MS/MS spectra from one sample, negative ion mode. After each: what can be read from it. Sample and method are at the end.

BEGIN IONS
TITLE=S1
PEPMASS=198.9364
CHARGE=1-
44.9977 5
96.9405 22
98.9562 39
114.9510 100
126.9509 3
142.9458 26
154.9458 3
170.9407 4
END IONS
Likely inorganic or metal-containing ion. RT = 6.6 min Energy setting: 35.

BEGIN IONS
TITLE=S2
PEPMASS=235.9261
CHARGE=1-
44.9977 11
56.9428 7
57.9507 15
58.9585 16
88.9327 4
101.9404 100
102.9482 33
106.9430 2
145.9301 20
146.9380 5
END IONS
Likely inorganic or metal-containing ion. RT = 6.6 min Energy setting: 35.

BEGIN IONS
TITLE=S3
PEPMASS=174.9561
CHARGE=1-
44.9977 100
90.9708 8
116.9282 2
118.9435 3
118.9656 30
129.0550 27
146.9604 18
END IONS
Likely inorganic or metal-containing ion. RT = 6.6 min Energy setting: 35.

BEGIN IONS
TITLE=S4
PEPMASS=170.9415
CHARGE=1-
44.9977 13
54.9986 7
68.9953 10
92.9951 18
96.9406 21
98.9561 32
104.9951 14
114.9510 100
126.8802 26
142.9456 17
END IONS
Likely inorganic or metal-containing ion. The spectrum may be mixed. RT = 6.6 min Energy setting: 35.

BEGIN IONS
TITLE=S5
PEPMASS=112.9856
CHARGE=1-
44.9977 48
68.9953 100 CF3- (loss of CO2)
END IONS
Likely Trifluoroacetic acid, O=C(O)C(F)(F)F (C2HF3O2, [M-H]-). Likely class: Carboxylic acids and derivatives. RT = 6.6 min Energy setting: 35.
Possible structures for C2HF3O2 [M-H]- (probability): Trifluoroacetic acid, O=C(O)C(F)(F)F 81%; none of these 19%

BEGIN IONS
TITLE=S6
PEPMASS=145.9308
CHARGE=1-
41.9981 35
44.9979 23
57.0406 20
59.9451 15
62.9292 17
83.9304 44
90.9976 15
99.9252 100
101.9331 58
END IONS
Likely inorganic or metal-containing ion. RT = 6.6 min Energy setting: 35.

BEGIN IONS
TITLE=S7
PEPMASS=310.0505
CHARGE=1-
71.0246 17 C2H3N2O-
91.0547 23 C7H7-
92.0501 10 C6H6N-
134.0604 79 C8H8NO- (loss of C4H4N2O4S)
135.0638 100
147.0444 9 C9H7O2- (loss of C3H5N3O3S)
164.0709 9 C9H10NO2- (loss of C3H2N2O3S)
175.0868 13 C10H11N2O- (loss of C2HNO4S)
198.0221 40 C8H8NO3S- (loss of C4H4N2O2)
199.0253 66
END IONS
Ion formula probably C12H12N3O5S-. RT = 6.6 min Energy setting: 35.
Possible structures for C12H13N3O5S [M-H]- (probability): N4-acetyl-5-hydroxysulfamethoxazole*, CC(=O)Nc1ccc(S(=O)(=O)Nc2cc(CO)on2)cc1 10%; N-[4-(3,5-dioxopiperazin-1-yl)sulfonylphenyl]acetamide, CC(=O)Nc1ccc(S(=O)(=O)N2CC(=O)NC(=O)C2)cc1 9%; none of these 81%

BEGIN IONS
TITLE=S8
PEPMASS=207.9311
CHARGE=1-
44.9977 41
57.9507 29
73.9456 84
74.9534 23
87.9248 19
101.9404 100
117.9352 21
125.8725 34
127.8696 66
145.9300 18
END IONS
Likely inorganic or metal-containing ion. RT = 6.6 min Energy setting: 35.

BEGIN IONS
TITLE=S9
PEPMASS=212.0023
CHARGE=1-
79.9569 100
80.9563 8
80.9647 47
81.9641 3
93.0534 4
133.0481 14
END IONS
Likely inorganic or metal-containing ion. RT = 6.6 min Energy setting: 35.

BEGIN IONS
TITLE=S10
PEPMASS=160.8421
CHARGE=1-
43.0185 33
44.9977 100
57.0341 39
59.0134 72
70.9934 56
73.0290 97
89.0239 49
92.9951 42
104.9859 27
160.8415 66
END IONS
No formula scored well. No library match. RT = 6.6 min Energy setting: 35.

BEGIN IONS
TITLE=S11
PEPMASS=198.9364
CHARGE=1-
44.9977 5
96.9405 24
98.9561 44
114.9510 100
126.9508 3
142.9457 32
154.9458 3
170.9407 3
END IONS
Likely inorganic or metal-containing ion. RT = 6.7 min Energy setting: 35.

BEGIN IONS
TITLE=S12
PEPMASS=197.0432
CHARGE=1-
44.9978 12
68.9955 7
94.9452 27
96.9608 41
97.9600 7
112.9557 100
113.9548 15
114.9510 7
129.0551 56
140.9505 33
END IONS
The ion is C7H10NaO5-. This ion alone may not settle the call. Much of the strong signal is not assigned to this ion. The spectrum may be mixed. RT = 6.7 min Energy setting: 35.

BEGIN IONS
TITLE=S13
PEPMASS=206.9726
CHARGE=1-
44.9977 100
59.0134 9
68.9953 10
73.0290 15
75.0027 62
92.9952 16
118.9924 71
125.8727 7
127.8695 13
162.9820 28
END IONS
Precursor loses CO2 to 162.9820. No formula scored well. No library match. RT = 6.7 min Energy setting: 35.

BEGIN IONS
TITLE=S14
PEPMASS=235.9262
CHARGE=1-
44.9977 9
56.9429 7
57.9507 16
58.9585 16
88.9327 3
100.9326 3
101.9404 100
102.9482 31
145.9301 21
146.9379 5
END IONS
Likely inorganic or metal-containing ion. RT = 6.7 min Energy setting: 35.

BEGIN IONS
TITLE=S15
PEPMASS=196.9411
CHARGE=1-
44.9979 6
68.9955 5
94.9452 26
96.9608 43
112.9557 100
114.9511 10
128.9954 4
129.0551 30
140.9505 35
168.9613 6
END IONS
Likely inorganic or metal-containing ion. RT = 6.7 min Energy setting: 35.

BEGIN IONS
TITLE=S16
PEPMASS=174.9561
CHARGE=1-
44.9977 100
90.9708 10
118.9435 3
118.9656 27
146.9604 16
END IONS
Likely inorganic or metal-containing ion. RT = 6.7 min Energy setting: 35.

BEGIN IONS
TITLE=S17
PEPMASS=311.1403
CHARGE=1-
71.0246 100 C2H3N2O-
91.0548 95 C7H7-
92.0581 54
147.0444 57 C9H7O2- (loss of C9H12N2O)
148.0477 45
163.0870 19 C9H11N2O- (loss of C9H8O2)
164.0709 49 C9H10NO2- (loss of C9H9NO)
165.0742 47
175.0869 43 C10H11N2O- (loss of C8H8O2)
176.0902 50
END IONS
[M-H]- of C18H20N2O3; a weak lead is Phe-Phe, NC(Cc1ccccc1)C(=O)NC(Cc1ccccc1)C(=O)O or something close to it. Likely class: Carboxylic acids and derivatives. RT = 6.7 min Energy setting: 35.
Possible structures for C18H20N2O3 [M-H]- (probability): Phe-Phe, NC(Cc1ccccc1)C(=O)NC(Cc1ccccc1)C(=O)O 52%; none of these 48%

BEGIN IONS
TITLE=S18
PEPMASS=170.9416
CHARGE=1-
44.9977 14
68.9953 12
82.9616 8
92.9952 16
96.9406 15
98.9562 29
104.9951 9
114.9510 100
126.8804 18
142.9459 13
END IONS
Likely inorganic or metal-containing ion. This scan alone may not settle the call. RT = 6.7 min Energy setting: 35.

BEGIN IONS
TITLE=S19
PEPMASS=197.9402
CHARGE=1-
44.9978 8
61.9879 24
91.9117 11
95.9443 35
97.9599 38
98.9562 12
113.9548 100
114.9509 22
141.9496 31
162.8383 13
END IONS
Likely inorganic or metal-containing ion. RT = 6.7 min Energy setting: 35.

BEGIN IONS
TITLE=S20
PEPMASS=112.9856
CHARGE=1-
44.9977 56
68.9953 100 CF3- (loss of CO2)
END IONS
Likely Trifluoroacetic acid, O=C(O)C(F)(F)F (C2HF3O2, [M-H]-). Likely class: Carboxylic acids and derivatives. RT = 6.7 min Energy setting: 35.
Possible structures for C2HF3O2 [M-H]- (probability): Trifluoroacetic acid, O=C(O)C(F)(F)F 81%; none of these 19%

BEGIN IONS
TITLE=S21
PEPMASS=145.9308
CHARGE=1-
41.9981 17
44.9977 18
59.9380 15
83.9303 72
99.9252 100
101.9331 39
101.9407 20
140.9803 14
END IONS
Likely inorganic or metal-containing ion. RT = 6.7 min Energy setting: 35.

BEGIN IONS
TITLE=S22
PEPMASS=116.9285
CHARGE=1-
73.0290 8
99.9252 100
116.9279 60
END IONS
Likely inorganic or metal-containing ion. This scan alone may not settle the call. RT = 6.7 min Energy setting: 35.

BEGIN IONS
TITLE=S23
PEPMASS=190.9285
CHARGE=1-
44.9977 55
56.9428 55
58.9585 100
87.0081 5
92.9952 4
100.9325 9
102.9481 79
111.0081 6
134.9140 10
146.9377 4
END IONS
Likely inorganic or metal-containing ion. RT = 6.7 min Energy setting: 35.

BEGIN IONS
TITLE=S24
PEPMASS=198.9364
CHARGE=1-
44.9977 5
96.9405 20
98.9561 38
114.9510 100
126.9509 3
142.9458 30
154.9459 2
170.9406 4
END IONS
Likely inorganic or metal-containing ion. RT = 6.7 min Energy setting: 35.

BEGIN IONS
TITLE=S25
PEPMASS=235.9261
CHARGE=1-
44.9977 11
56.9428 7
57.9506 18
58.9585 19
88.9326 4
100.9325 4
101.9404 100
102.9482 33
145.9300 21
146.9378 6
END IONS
Likely inorganic or metal-containing ion. RT = 6.7 min Energy setting: 35.

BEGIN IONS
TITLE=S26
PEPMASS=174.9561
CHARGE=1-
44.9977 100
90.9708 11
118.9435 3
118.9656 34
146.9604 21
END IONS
Likely inorganic or metal-containing ion. RT = 6.7 min Energy setting: 35.

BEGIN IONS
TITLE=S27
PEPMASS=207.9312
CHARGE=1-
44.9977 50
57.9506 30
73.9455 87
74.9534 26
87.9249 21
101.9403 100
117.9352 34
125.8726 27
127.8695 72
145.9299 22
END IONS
Likely inorganic or metal-containing ion. RT = 6.7 min Energy setting: 35.

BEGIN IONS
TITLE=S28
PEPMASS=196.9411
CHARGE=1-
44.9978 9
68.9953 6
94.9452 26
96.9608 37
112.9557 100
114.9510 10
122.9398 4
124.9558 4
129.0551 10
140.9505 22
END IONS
Likely inorganic or metal-containing ion. RT = 6.7 min Energy setting: 35.

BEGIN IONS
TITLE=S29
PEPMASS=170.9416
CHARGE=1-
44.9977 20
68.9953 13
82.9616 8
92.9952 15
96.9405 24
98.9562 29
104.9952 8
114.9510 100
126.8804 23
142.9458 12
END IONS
Likely inorganic or metal-containing ion. RT = 6.7 min Energy setting: 35.

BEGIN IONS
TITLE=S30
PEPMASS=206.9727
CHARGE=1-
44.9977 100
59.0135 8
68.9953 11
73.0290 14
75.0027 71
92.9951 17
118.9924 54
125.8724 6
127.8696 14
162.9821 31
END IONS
Precursor loses CO2 to 162.9821. No formula scored well. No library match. RT = 6.7 min Energy setting: 35.

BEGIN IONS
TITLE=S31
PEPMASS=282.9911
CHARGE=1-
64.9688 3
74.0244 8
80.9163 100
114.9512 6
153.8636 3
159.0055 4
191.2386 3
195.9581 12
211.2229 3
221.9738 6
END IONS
Likely inorganic or metal-containing ion. RT = 6.7 min Energy setting: 35.

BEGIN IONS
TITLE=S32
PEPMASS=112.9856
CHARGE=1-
44.9977 56
68.9953 100 CF3- (loss of CO2)
END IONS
Likely Trifluoroacetic acid, O=C(O)C(F)(F)F (C2HF3O2, [M-H]-). Likely class: Carboxylic acids and derivatives. RT = 6.7 min Energy setting: 35.
Possible structures for C2HF3O2 [M-H]- (probability): Trifluoroacetic acid, O=C(O)C(F)(F)F 81%; none of these 19%

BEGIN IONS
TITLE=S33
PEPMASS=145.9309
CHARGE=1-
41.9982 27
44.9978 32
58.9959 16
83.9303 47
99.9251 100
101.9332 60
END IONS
Likely inorganic or metal-containing ion. RT = 6.7 min Energy setting: 35.

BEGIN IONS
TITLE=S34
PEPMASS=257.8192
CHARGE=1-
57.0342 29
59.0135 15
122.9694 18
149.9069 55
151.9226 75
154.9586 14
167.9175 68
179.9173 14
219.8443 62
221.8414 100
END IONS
Likely inorganic or metal-containing ion. RT = 6.8 min Energy setting: 35.

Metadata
Organism or sample type: Homo sapiens
Acquired on: Thermo Orbitrap Fusion Lumos Tribrid
Time: day 28 after CAR T infusion
Material: bone marrow serum
Clinical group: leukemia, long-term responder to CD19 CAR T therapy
Method: reversed-phase negative
Treatment: CD19 CAR T cell therapy
Sample metadata: outcome: Long-term responders
Project: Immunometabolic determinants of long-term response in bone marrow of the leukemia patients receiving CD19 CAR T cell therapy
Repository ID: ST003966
